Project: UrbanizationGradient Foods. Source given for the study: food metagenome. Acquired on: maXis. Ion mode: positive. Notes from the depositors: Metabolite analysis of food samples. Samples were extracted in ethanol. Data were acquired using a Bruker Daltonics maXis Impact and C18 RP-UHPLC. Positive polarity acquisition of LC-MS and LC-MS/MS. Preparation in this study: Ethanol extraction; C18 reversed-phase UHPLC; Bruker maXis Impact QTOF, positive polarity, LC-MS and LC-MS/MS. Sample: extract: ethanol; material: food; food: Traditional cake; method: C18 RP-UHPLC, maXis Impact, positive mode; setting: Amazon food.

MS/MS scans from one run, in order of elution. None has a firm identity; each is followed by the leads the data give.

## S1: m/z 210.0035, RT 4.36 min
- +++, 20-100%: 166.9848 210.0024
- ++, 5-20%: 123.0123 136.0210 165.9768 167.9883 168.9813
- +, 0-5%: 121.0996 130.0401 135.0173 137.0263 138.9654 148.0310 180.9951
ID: Tentative formulas, best first: C9H8NOS2+ (score 0.68, explains 39%). Top candidate: [M+H]+ of C9H7NOS2. If C9H8NOS2+: fragments: 165.9768 C7H4NS2+, 136.0210 C7H6NS+.

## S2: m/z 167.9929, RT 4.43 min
- +++, 20-100%: 109.0102 [C6H5S+ loss of CHNS] 124.0210 [C6H6NS+ loss of CS] 135.0130 [C7H5NS+•] 136.0198 167.9928 [C7H6NS2+ precursor]
- ++, 5-20%: 92.0489 [C6H6N+ loss of CS2] 108.0023 110.0173 [C6H6S+•] 134.0050 [C7H4NS+ loss of H2S]
- +, 0-5%: 65.0393 77.0385 80.0499 90.0335 125.0231 137.0112
ID: Likely 2-Mercaptobenzothiazole, Sc1nc2ccccc2s1 (C7H5NS2, [M+H]+).
Possible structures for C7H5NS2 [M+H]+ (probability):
  2-Mercaptobenzothiazole, Sc1nc2ccccc2s1, p=0.76
  something else, p=0.24

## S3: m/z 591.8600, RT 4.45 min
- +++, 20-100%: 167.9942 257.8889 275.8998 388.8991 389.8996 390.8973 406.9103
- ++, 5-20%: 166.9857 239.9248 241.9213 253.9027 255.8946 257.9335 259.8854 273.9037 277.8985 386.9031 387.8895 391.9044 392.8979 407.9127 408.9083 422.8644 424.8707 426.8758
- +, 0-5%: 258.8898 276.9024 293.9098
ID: Reads as inorganic or metal-containing ion.

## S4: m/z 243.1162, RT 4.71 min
- +++, 20-100%: 130.0321 [C5H8NOS+]
- ++, 5-20%: 86.0044 123.0806 [C8H11O+] 125.0955 [C8H13O+] 137.0981 139.0051 154.0715
- +, 0-5%: 93.0697 [C7H9+] 119.0863 120.0816 139.0939
ID: Ion C11H19N2O2S+, likely [M+H]+ of C11H18N2O2S; structure open.

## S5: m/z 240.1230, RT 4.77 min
- +++, 20-100%: 86.0061 130.0318 138.0906 [C8H12NO+] 166.0863 [C9H12NO2+ loss of C3H6O2] 184.0970 [C9H14NO3+ loss of C3H4O] 212.1253
- ++, 5-20%: 99.0413 108.0811 [C7H10N+] 110.0600 [C6H8NO+] 115.9797 121.1062 123.0781 138.0558 139.0051 139.0939 140.1050 145.1002 [C11H13+ loss of CH5NO4] 167.9899 181.0843 [C10H13O3+ loss of C2H5NO] 185.1005
ID: Tentative composition C12H18NO4+.

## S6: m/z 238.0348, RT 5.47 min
- +++, 20-100%: 166.9846 [C7H5NS2+•] 210.0021
- ++, 5-20%: 136.0204 [C7H6NS+] 148.0203 [C8H6NS+ loss of C3H6OS] 162.0365 [C9H8NS+ loss of C2H4OS] 165.9777 [C7H4NS2+ loss of C4H8O] 167.9872 168.9839 194.0109 238.0362 [C11H12NOS2+ precursor]
- +, 0-5%: 92.0495 [C6H6N+] 109.0080 121.0994 123.0784 135.0179 139.0069 163.0784 179.1059 179.9923 [C8H6NS2+ loss of C3H6O] 181.0024 181.0806 181.9886 191.9929 211.0085 211.9979
ID: Ion C11H12NOS2+, likely [M+H]+ of C11H11NOS2; structure open.

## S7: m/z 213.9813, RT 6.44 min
- +++, 20-100%: 165.9779 [C7H4NS2+ loss of CH4S] 166.9855 [C7H5NS2+•]
- ++, 5-20%: 123.0160 123.0808 167.9875 168.9821
- +, 0-5%: 97.0660 105.0726 109.0641 131.9274 139.0047 183.9871 186.9702 198.9586
ID: Tentative composition C8H8NS3+. This spectrum alone may not be enough to confirm it.
Possible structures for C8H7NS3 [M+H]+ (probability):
  2-(methyldisulfanyl)-1,3-benzothiazole, CSSc1nc2ccccc2s1, p=0.38
  something else, p=0.62

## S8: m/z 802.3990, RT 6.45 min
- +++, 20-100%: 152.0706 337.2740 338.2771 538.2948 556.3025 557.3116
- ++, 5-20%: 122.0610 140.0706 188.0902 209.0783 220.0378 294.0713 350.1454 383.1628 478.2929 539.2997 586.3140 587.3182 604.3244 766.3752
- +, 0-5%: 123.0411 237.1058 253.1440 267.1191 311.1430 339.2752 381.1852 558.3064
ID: Small ions: 152.0706 C8H10NO2+, 140.0706 C7H10NO2+.

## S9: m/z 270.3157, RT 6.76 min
- +++, 20-100%: 186.2205 [C12H28N+ loss of C6H12] 270.3149 [C18H40N+ precursor]
- +, 0-5%: 100.1097 102.1272 [C6H16N+] 109.1022 111.0848 123.0799 135.0802 137.0962 139.0027 161.1004 171.0306 184.2076 185.2091 187.2240
ID: The ion is C18H40N+. Likely class: Organonitrogen compounds. This scan alone may not settle the call.

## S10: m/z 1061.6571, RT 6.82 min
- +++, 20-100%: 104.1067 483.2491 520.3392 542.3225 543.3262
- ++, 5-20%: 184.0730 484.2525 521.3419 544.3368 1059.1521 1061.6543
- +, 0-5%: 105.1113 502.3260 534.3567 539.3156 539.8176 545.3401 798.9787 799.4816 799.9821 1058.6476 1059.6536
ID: Tentative composition C52H100N2NaO14P2+. Some main peaks are unassigned, so the spectrum may be mixed.

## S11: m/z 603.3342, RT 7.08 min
- +++, 20-100%: 441.2830 [C24H41O7+] 603.3353 [C28H52NaO12+ precursor]
- ++, 5-20%: 123.0407 173.0731 185.0422 [C6H10NaO5+] 203.0520 [C6H12NaO6+] 442.2847
- +, 0-5%: 97.0641 123.0827 139.0769 146.9790 181.0817 184.0765 195.1002 [C11H15O3+] 197.0785 [C8H14NaO4+] 209.0784 [C9H14NaO4+] 210.0804 237.1087 [C11H18NaO4+] 253.1003 [C20H13+] 255.1200 [C11H20NaO5+] 267.1217 279.1190 309.1330 [C16H21O6+] 329.1539 341.1137 341.1523 585.3241 [C28H50NaO11+ loss of H2O] 601.2927
ID: Ion C28H52NaO12+, likely [M+Na]+ of C28H52O12; structure open. This scan alone may not settle the call.

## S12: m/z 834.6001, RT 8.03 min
- +++, 20-100%: 146.9818 184.0732 [C5H15NO4P+] 651.5307 834.5995 [C48H85NO8P+ precursor]
- ++, 5-20%: 185.0767 629.5528 652.5377 775.5250 [C45H76O8P+ loss of C3H9N] 776.5288
- +, 0-5%: 86.0973 123.0429 137.0551 181.0860 197.0789 209.0767 283.1161 413.1726 415.1988 457.2035 528.3381 630.5623 777.5337
ID: Ion C48H85NO8P+, likely [M+H]+ of C48H84NO8P; structure open. This scan alone may not settle the call.

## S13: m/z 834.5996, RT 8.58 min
- +++, 20-100%: 146.9811 184.0731 [C5H15NO4P+] 834.5994 [C48H85NO8P+ precursor]
- ++, 5-20%: 185.0768 575.5056 [C40H65NO+•] 629.5517 651.5348 652.5355 775.5273 776.5264
- +, 0-5%: 86.0966 209.0802 576.5104 630.5605 777.5334
ID: Ion C48H85NO8P+, likely [M+H]+ of C48H84NO8P; structure open. This scan alone may not settle the call.

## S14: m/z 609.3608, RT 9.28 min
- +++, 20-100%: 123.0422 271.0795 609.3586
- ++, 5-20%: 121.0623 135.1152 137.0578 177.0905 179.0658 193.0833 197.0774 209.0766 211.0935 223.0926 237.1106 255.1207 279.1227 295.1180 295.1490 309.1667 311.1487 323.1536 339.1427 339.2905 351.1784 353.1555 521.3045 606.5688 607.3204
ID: Unassigned.

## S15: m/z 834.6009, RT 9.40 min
- +++, 20-100%: 184.0729 [C5H15NO4P+] 575.5036 834.5998 [C48H85NO8P+ precursor]
- ++, 5-20%: 146.9810 576.5064 651.5301 652.5364 775.5289 776.5234
- +, 0-5%: 86.0964 123.0412 185.0768 577.5125 629.5508
ID: Ion C48H85NO8P+, likely [M+H]+ of C48H84NO8P; structure open.

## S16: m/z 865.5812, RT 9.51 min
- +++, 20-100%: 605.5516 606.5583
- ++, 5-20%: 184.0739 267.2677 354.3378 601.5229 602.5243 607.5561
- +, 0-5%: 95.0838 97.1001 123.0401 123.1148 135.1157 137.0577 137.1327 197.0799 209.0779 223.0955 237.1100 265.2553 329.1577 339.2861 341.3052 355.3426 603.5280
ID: The ion is C45H86O13P+.

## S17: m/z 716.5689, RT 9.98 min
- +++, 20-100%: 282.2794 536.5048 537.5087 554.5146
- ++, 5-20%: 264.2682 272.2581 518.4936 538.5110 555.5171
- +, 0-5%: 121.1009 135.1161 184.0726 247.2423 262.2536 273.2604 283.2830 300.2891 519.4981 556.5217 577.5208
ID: The ion is C40H78NO9+.

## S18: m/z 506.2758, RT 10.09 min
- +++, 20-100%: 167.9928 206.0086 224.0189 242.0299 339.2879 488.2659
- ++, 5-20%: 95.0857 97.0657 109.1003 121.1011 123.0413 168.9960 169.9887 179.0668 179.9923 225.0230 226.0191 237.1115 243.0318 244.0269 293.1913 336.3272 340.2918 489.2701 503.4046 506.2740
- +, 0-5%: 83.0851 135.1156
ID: Small ions: 121.1011 C9H13+, 109.1003 C8H13+, 95.0857 C7H11+.

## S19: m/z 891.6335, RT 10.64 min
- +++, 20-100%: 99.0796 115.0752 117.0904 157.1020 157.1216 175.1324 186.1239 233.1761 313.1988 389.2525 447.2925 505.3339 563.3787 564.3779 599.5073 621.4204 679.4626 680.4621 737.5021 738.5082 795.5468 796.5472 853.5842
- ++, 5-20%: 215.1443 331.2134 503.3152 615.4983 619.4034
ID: Small ions: 157.1216 C9H17O2+, 117.0904 C6H13O2+, 115.0752 C6H11O2+.
